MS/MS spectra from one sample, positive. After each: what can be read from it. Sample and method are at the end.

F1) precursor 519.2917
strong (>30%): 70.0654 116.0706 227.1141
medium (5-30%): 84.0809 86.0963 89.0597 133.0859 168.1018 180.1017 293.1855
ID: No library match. No formula scored well. Small ions: 116.0706 C5H10NO2+, 89.0597 C4H9O2+, 86.0963 C5H12N+, 84.0809 C5H10N+, 70.0654 C4H8N+. Commonly read as 89.0597 (polyethylene glycol unit), 86.0963 (leucine or isoleucine immonium), 70.0654 (proline immonium), though other structures fit. Eluted at 3.0 min.

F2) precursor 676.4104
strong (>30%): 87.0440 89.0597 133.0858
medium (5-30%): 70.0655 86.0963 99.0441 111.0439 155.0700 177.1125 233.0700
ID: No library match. No formula scored well. Small ions: 89.0597 C4H9O2+, 87.0440 C4H7O2+, 86.0963 C5H12N+, 70.0655 C4H8N+. Commonly read as 89.0597 (polyethylene glycol unit), 70.0655 (proline immonium), though other structures fit. Eluted at 3.0 min.

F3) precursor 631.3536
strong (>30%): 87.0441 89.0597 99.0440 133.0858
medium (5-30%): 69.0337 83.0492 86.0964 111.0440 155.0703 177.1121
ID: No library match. No formula scored well. Small ions: 89.0597 C4H9O2+, 87.0441 C4H7O2+, 86.0964 C5H12N+, 83.0492 C5H7O+, 69.0337 C4H5O+. Commonly read as 89.0597 (polyethylene glycol unit), though other structures fit. Eluted at 3.0 min.

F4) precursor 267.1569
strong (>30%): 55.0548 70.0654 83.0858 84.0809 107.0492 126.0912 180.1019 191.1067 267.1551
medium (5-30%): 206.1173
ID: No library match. No formula scored well. Small ions: 84.0809 C5H10N+, 83.0858 C6H11+, 70.0654 C4H8N+, 55.0548 C4H7+. Commonly read as 84.0809 (lysine or pipecolate immonium), 70.0654 (proline immonium), though other structures fit. Eluted at 3.1 min.

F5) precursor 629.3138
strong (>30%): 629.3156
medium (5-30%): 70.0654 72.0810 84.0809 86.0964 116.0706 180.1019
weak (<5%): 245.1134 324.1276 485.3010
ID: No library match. No formula scored well. Small ions: 116.0706 C5H10NO2+, 86.0964 C5H12N+, 84.0809 C5H10N+, 72.0810 C4H10N+, 70.0654 C4H8N+. Commonly read as 86.0964 (leucine or isoleucine immonium), 84.0809 (lysine or pipecolate immonium), 70.0654 (proline immonium), though other structures fit. Eluted at 3.1 min.

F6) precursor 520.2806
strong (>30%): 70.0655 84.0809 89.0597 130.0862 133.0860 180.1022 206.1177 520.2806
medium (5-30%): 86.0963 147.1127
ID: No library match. No formula scored well. Small ions: 147.1127 C6H15N2O2+, 89.0597 C4H9O2+, 86.0963 C5H12N+, 84.0809 C5H10N+, 70.0655 C4H8N+. Commonly read as 89.0597 (polyethylene glycol unit), 86.0963 (leucine or isoleucine immonium), 84.0809 (lysine or pipecolate immonium), though other structures fit. Eluted at 3.1 min.

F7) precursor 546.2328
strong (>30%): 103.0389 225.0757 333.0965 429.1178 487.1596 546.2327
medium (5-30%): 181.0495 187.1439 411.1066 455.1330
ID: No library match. No formula scored well. Mass differences fit C3H9N to 487.1596. Small ions: 103.0389 C4H7O3+. Eluted at 3.1 min.

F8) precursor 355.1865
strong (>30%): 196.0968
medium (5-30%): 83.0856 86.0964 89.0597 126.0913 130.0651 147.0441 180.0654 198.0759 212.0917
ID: Ion formula probably C17H27N2O6+. This ion alone may not settle the call. Eluted at 3.2 min.
Fragment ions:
83.0856: C6H11+
86.0964: C5H12N+
89.0597: C4H9O2+
126.0913: C7H12NO+
130.0651: C9H8N+
147.0441: C9H7O2+
180.0654: C9H10NO3+
196.0968: C10H14NO3+
198.0759: C9H12NO4+
212.0917: C10H14NO4+

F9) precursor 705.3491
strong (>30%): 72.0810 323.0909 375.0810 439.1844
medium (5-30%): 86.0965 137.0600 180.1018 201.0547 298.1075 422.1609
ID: Ion formula probably C38H49N4O9+. Eluted at 3.2 min.
Fragment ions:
72.0810: C4H10N+
86.0965: C5H12N+
137.0600: C8H9O2+
180.1018: C10H14NO2+
201.0547: C12H9O3+
298.1075: C17H16NO4+
422.1609: C24H24NO6+

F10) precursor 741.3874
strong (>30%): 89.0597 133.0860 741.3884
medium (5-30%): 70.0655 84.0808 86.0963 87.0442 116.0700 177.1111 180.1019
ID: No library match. No formula scored well. Small ions: 133.0860 C6H13O3+, 116.0700 C5H10NO2+, 89.0597 C4H9O2+, 87.0442 C4H7O2+, 86.0963 C5H12N+, 84.0808 C5H10N+, 70.0655 C4H8N+. Commonly read as 133.0860 (polyethylene glycol unit), 89.0597 (polyethylene glycol unit), 86.0963 (leucine or isoleucine immonium), though other structures fit. Eluted at 3.2 min.

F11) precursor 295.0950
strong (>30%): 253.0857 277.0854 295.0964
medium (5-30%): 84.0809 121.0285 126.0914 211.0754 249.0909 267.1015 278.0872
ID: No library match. Formula candidates: C13H16ClN4O2+ (96% of fragment height); C10H19N2O6S+ (87% of fragment height). If right, neutral C13H15ClN4O2, [M+H]+. If C13H16ClN4O2+: assigned ions: 277.0854 C13H14ClN4O+, 267.1015 C12H16ClN4O+, 253.0857 C11H14ClN4O+, 249.0909 C12H14ClN4+, 211.0754 C9H12ClN4+, 126.0914 C7H12NO+, 84.0809 C5H10N+. Mass differences fit H2O to 277.0854, CO to 267.1015, C2H2O to 253.0857, CH2O2 to 249.0909. Eluted at 3.2 min.

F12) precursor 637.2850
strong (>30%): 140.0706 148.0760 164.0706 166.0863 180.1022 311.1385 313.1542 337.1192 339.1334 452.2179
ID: Ion formula probably C33H41N4O9+. Eluted at 3.2 min.
Fragment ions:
140.0706: C7H10NO2+
148.0760: C9H10NO+
164.0706: C9H10NO2+
166.0863: C9H12NO2+
180.1022: C10H14NO2+
311.1385: C18H19N2O3+
313.1542: C18H21N2O3+
337.1192: C19H17N2O4+
339.1334: C19H19N2O4+
452.2179: C25H30N3O5+

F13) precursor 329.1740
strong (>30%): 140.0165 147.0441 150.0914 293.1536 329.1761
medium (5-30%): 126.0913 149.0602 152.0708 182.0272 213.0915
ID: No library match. No formula scored well. Mass differences fit 2 H2O to 293.1536. Small ions: 152.0708 C8H10NO2+. Eluted at 3.2 min.

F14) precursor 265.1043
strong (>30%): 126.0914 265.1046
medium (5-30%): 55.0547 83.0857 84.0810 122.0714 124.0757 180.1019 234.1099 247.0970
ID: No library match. No formula scored well. Small ions: 84.0810 C5H10N+, 83.0857 C6H11+, 55.0547 C4H7+. Commonly read as 84.0810 (lysine or pipecolate immonium), though other structures fit. Eluted at 3.3 min.

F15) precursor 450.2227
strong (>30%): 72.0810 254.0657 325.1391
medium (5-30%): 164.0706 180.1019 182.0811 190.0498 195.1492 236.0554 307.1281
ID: Ion C22H32N3O7+, likely [M+H]+ of C22H31N3O7; structure open. Eluted at 3.3 min.
Fragment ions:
72.0810: C4H10N+
164.0706: C9H10NO2+
180.1019: C10H14NO2+
182.0811: C9H12NO3+
190.0498: C10H8NO3+
195.1492: C11H19N2O+
236.0554: C11H10NO5+
254.0657: C11H12NO6+
307.1281: C15H19N2O5+
325.1391: C15H21N2O6+

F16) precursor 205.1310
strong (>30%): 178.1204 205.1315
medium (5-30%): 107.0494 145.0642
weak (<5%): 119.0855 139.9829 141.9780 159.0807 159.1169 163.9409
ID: Composition C10H18N2NaO+; not identified further. This scan alone may not settle the call. Eluted at 3.3 min.
Fragment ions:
107.0494: C7H7O+ (C3H11N2Na lost)
119.0855: C9H11+ (CH7N2NaO lost)
178.1204: C9H17NNaO+ (HCN lost)
205.1315: C10H18N2NaO+ (precursor)

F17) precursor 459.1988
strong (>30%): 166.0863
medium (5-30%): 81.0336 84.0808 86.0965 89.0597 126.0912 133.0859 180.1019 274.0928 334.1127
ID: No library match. No formula scored well. Small ions: 89.0597 C4H9O2+, 86.0965 C5H12N+, 84.0808 C5H10N+, 81.0336 C5H5O+. Commonly read as 89.0597 (polyethylene glycol unit), though other structures fit. Eluted at 3.3 min.

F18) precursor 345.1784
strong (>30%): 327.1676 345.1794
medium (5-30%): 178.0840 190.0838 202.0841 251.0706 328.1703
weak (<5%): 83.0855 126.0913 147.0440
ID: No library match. Formula candidates: C17H26N2NaO4+ (80% of fragment height). Mass differences fit H2O to 327.1676. Eluted at 3.4 min.

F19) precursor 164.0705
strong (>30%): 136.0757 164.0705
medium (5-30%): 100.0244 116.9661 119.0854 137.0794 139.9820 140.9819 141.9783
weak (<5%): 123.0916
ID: Composition C9H10NO2+; not identified further. This scan alone may not settle the call. Eluted at 3.4 min.
Fragment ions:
136.0757: C8H10NO+ (CO lost)
164.0705: C9H10NO2+ (precursor)
Possible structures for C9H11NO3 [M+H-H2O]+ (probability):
Tyrosine, NC(Cc1ccc(O)cc1)C(=O)O: 13%
something else: 87%

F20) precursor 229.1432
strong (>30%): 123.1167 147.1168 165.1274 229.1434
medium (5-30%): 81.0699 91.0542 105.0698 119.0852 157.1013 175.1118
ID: Probably FA 12:2;O2, C12H20O4, as [M+H]+. Eluted at 3.4 min.
Fragment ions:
81.0699: C6H9+
91.0542: C7H7+
105.0698: C8H9+
119.0852: C9H11+
123.1167: C9H15+
147.1168: C11H15+ (CH6O4 lost)
157.1013: C12H13+ (H8O4 lost)
165.1274: C11H17O+ (CH2O2 + H2O lost)
175.1118: C12H15O+ (3 H2O lost)
229.1434: C12H21O4+ (precursor)

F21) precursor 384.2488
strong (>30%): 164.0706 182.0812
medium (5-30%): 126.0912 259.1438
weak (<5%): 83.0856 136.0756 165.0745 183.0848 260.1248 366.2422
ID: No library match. Formula candidates: C19H34N3O5+ (87% of fragment height). If right, neutral C19H33N3O5, [M+H]+. If C19H34N3O5+: fragments: 182.0812 C9H12NO3+, 164.0706 C9H10NO2+, 126.0912 C7H12NO+. Eluted at 3.5 min.

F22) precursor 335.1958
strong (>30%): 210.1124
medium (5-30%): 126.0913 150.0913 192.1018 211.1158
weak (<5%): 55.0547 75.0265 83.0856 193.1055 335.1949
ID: Ion formula probably C18H27N2O4+. Eluted at 3.5 min.
Fragment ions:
83.0856: C6H11+
126.0913: C7H12NO+
150.0913: C9H12NO+
192.1018: C11H14NO2+
210.1124: C11H16NO3+
335.1949: C18H27N2O4+ (precursor)

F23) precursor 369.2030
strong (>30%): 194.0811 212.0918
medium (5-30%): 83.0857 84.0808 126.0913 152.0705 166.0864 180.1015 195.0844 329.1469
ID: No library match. Formula candidates: C18H29N2O6+ (88% of fragment height). Small ions: 84.0808 C5H10N+, 83.0857 C6H11+. Eluted at 3.5 min.

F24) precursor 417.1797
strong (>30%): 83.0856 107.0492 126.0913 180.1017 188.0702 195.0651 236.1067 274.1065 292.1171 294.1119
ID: Ion C25H25N2O4+, likely [M+H]+ of C25H24N2O4; structure open. This scan alone may not settle the call. Eluted at 3.6 min.
Fragment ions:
83.0856: C6H11+
107.0492: C7H7O+
126.0913: C7H12NO+
180.1017: C10H14NO2+
188.0702: C11H10NO2+
195.0651: C10H11O4+
236.1067: C16H14NO+
274.1065: C15H16NO4+
294.1119: C18H16NO3+

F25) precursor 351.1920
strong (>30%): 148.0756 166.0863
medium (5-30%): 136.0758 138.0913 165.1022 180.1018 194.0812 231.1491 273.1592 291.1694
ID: Ion formula probably C18H27N2O5+. Eluted at 3.6 min.
Fragment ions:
136.0758: C8H10NO+
138.0913: C8H12NO+
148.0756: C9H10NO+
165.1022: C9H13N2O+
166.0863: C9H12NO2+
180.1018: C10H14NO2+
194.0812: C10H12NO3+
231.1491: C14H19N2O+
273.1592: C16H21N2O2+ (C2H6O3 lost)
291.1694: C16H23N2O3+ (C2H4O2 lost)

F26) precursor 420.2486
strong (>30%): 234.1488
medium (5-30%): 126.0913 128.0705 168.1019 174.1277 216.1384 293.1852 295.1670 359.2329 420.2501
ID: Ion formula probably C22H34N3O5+. Eluted at 3.6 min.
Fragment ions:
126.0913: C7H12NO+
128.0705: C6H10NO2+
168.1019: C9H14NO2+
174.1277: C12H16N+
216.1384: C14H18NO+
234.1488: C14H20NO2+
293.1852: C16H25N2O3+
359.2329: C21H31N2O3+ (CH3NO2 lost)
420.2501: C22H34N3O5+ (precursor)

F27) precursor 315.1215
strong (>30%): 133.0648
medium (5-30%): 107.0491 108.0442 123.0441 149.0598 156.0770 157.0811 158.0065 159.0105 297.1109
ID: Tentatively 4'-Hydroxyenterolactone, O=C1OCC(Cc2ccc(O)c(O)c2)C1Cc1cccc(O)c1 or a related isomer (C18H18O5, [M+H]+). Likely class: Furanoid lignans. Eluted at 3.6 min.
Fragment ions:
107.0491: C7H7O+
123.0441: C7H7O2+
133.0648: C9H9O+
149.0598: C9H9O2+
297.1109: C18H17O4+ (H2O lost)
Possible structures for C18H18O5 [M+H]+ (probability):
5-Hydroxyenterolactone, O=C1OCC(Cc2cccc(O)c2)C1Cc1cc(O)cc(O)c1: 30%
6-Hydroxyenterolactone, O=C1OCC(Cc2cccc(O)c2)C1Cc1cc(O)ccc1O: 12%
4'-Hydroxyenterolactone, O=C1OCC(Cc2ccc(O)c(O)c2)C1Cc1cccc(O)c1: 7%
4-Hydroxyenterolactone, O=C1OCC(Cc2cccc(O)c2)C1Cc1ccc(O)c(O)c1: 6%
2-Hydroxyenterolactone, O=C1OCC(Cc2cccc(O)c2)C1Cc1cccc(O)c1O: 5%
something else: 40%

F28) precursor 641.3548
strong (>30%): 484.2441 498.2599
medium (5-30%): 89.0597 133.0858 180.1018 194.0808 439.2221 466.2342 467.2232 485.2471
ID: Ion formula probably C34H49N4O8+. This ion alone may not settle the call. Eluted at 3.7 min.
Fragment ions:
180.1018: C10H14NO2+
194.0808: C10H12NO3+
439.2221: C25H31N2O5+
466.2342: C26H32N3O5+
467.2232: C31H31O4+
484.2441: C26H34N3O6+
498.2599: C27H36N3O6+

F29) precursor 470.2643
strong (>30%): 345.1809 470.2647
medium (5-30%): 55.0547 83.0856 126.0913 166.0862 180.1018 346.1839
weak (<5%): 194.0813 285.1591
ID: Ion formula probably C26H36N3O5+. Possibly formed in the source. Eluted at 3.7 min.
Fragment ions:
55.0547: C4H7+
83.0856: C6H11+
126.0913: C7H12NO+
166.0862: C9H12NO2+
180.1018: C10H14NO2+
285.1591: C17H21N2O2+
345.1809: C19H25N2O4+
470.2647: C26H36N3O5+ (precursor)

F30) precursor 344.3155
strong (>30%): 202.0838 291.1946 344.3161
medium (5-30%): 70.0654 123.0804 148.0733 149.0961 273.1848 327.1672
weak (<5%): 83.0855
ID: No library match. No formula scored well. Small ions: 83.0855 C6H11+, 70.0654 C4H8N+. Eluted at 3.7 min.

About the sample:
Species: Homo sapiens
Instrument: Q Exactive
Treatment: stored dry (no buffer)
Method: C18 RP UHPLC positive, Q Exactive
Material: stool
Title: Neurogerm Core buffer-stored samples.
Keywords: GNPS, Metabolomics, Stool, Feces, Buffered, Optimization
